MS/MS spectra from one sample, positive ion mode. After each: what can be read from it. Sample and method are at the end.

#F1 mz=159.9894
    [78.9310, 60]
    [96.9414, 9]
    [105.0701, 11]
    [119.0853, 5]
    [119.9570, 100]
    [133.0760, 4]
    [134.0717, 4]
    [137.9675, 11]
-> Reads as inorganic or metal-containing ion. Observed at 20.8 min.

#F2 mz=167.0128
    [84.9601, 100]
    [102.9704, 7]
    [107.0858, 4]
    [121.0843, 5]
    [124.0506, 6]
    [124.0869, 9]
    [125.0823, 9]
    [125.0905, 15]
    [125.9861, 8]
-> Reads as inorganic or metal-containing ion. Observed at 20.8 min.

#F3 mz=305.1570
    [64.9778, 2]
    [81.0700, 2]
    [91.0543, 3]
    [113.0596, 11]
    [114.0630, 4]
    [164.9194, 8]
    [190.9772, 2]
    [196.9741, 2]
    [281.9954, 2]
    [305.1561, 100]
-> Fragments with one fitting formula: 113.0596 C6H9O2+, 91.0543 C7H7+, 81.0700 C6H9+. Possible markers: 91.0543 (benzyl or tropylium). Observed at 21.0 min.

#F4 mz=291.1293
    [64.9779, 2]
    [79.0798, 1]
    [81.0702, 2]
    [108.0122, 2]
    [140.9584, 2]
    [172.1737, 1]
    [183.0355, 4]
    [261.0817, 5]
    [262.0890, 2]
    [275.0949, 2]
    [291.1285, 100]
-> Best ion formula, uncertain: C20H20P+. This spectrum alone may not be enough to confirm it. Observed at 21.0 min.

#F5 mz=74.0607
    [56.0501, 68] (C3H6N+ (H2O lost))
    [57.0342, 31] (C3H5O+ (NH3 lost))
    [57.0454, 12]
    [74.0605, 100] (C3H8NO+ (precursor))
-> Best ion formula, uncertain: C3H8NO+. Observed at 21.0 min.
Chance of each structure for C3H7NO [M+H]+: 2-aminoprop-2-en-1-ol, C=C(N)CO 9%; N-Methylacetamide, CNC(C)=O 8%; Propanamide, CCC(N)=O 7%; Aminoacetone, CC(=O)CN 6%; 3-aminoprop-2-en-1-ol, NC=CCO 6%; other 64%

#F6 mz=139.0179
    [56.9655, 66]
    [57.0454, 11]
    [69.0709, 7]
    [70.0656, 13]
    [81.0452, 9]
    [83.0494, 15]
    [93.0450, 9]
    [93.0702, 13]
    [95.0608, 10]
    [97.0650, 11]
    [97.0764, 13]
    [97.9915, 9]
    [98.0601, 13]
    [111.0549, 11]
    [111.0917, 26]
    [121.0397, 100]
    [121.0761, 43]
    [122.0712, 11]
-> Not annotated. Observed at 21.0 min.

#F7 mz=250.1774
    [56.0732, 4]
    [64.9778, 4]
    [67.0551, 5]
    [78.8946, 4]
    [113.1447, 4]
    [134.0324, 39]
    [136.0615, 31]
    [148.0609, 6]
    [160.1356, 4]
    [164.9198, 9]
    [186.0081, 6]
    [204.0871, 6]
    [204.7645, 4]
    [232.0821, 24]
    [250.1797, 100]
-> Fragments with one fitting formula: 148.0609 C5H10NO4+, 136.0615 C5H6N5+. Possible markers: 136.0615 (protonated adenine). Observed at 21.0 min.

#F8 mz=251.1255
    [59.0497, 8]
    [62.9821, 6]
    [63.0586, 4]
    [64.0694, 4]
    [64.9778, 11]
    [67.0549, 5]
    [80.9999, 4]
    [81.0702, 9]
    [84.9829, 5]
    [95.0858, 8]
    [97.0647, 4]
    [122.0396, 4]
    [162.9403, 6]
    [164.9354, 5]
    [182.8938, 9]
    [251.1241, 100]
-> Ion formula C12H20NaO4+; adduct and structure open. A better scan would help confirm this. Observed at 21.1 min.

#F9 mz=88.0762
    [53.0391, 2] (C4H5+ (H2O + NH3 lost))
    [58.0657, 10] (C3H8N+ (CH2O lost))
    [60.0449, 2] (C2H6NO+ (C2H4 lost))
    [60.0813, 4] (C3H10N+ (CO lost))
    [70.0656, 29] (C4H8N+ (H2O lost))
    [71.0496, 4] (C4H7O+ (NH3 lost))
    [71.0860, 3]
    [88.0760, 100] (C4H10NO+ (precursor))
-> Likely formula C4H9NO ([M+H]+, ion C4H10NO+). Observed at 21.1 min.
Chance of each structure for C4H9NO [M+H]+: 2-methylazetidin-2-ol, CC1(O)CCN1 7%; 3-aminobut-3-en-2-ol, C=C(N)C(C)O 5%; 1-imino-2-methylpropan-2-ol, CC(C)(O)C=N 3%; other 85%

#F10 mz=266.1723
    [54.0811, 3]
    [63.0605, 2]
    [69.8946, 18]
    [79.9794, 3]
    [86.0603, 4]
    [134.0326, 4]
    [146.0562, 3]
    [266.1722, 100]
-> Ion formula C13H25NNaO3+; adduct and structure open. This ion alone may not settle the call. Observed at 21.1 min.

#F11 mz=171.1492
    [55.0549, 17] (C4H7+)
    [72.0449, 100] (C3H6NO+ (C6H13N lost))
    [83.0859, 22] (C6H11+ (C3H8N2O lost))
    [84.0448, 7] (C4H6NO+ (C5H13N lost))
    [88.9527, 5]
    [89.0713, 89] (C3H9N2O+ (C6H10 lost))
    [130.0496, 5]
    [171.1489, 99] (C9H19N2O+ (precursor))
-> Tentatively 3-Cyclohexyl-1,1-dimethylurea, CN(C)C(=O)NC1CCCCC1 (C9H18N2O, [M+H]+). Observed at 21.1 min.
Chance of each structure for C9H18N2O [M+H]+: 3-Cyclohexyl-1,1-dimethylurea, CN(C)C(=O)NC1CCCCC1 55%; other 45%

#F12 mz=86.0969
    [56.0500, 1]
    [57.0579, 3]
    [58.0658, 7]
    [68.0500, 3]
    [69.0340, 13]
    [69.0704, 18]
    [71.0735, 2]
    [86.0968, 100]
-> Precursor loses NH3 to 69.0704, C2H4 to 58.0658. Observed at 21.1 min.

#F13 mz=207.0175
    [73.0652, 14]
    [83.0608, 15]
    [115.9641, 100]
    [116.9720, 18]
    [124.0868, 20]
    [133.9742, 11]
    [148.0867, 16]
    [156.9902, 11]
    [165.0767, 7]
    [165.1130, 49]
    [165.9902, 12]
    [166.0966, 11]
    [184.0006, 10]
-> Fragments with one fitting formula: 83.0608 C4H7N2+. Observed at 21.1 min.

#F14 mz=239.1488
    [57.0705, 18] (C4H9+)
    [62.9821, 13]
    [67.0547, 4] (C5H7+)
    [69.0705, 4] (C5H9+)
    [71.0859, 5] (C5H11+)
    [81.0703, 16] (C6H9+)
    [89.0600, 100] (C4H9O2+)
    [90.9768, 27]
    [95.0857, 18] (C7H11+)
    [109.0651, 5] (C7H9O+)
    [109.1013, 6] (C8H13+)
    [128.9536, 4]
    [133.0858, 52] (C6H13O3+)
    [174.9005, 6]
    [192.9110, 8]
-> [M+H]+ of C10H22O6; probably pentaethylene glycol, OCCOCCOCCOCCOCCO or a near isomer. Likely class: Organooxygen compounds. Observed at 21.1 min.
Chance of each structure for C10H22O6 [M+H]+: pentaethylene glycol, OCCOCCOCCOCCOCCO 43%; other 57%

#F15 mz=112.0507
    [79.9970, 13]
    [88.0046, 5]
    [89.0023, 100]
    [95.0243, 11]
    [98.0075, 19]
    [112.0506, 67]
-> Best ion formula, uncertain: C4H6N3O+. Much of the strong signal is not assigned to this ion. Observed at 21.1 min.

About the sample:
Mass spectrometer: Q Exactive Plus
Study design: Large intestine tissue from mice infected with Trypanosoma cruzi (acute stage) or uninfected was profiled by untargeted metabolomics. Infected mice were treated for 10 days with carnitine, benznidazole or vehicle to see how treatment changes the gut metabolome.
Run type: blank
Method: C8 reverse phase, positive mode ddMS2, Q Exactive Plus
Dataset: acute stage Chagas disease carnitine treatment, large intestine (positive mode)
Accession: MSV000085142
